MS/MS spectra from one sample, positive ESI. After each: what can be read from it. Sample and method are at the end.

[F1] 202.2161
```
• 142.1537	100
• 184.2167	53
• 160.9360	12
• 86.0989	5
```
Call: Best ion formula, uncertain: C12H28NO+. Some main peaks are unassigned, so the spectrum may be mixed. Eluted at 87.6 min.

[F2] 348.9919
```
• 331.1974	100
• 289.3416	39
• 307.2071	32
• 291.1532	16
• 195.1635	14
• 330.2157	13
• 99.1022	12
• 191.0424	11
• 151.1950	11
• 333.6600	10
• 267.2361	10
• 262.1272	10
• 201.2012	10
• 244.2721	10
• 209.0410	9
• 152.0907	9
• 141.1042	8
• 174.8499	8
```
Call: No formula scored well. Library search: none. Eluted at 88.0 min.

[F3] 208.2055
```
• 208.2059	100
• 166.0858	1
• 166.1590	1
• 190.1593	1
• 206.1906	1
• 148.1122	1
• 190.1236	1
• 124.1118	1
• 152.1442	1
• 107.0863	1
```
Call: Best ion formula, uncertain: C14H26N+. Eluted at 88.1 min.

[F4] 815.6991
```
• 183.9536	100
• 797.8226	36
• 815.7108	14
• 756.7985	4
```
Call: Best ion formula, uncertain: C47H96N2O6P+. Some main peaks are unassigned, so the spectrum may be mixed. Eluted at 88.9 min.

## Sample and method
Organism: Papio anubis
MS platform: LTQ Orbitrap Velos (Thermo Scientific)
Study design: Study of how moderate maternal nutrient restriction causing intrauterine growth restriction affects fetal baboon cardiac tissue. Lipidomics of fetal heart tissue was done, with fetuses from control-fed or 70% diet-restricted mothers.
Material: fetal cardiac tissue
Project: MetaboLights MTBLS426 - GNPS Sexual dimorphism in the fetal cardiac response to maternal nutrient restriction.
Keywords: Papio anubis
Repository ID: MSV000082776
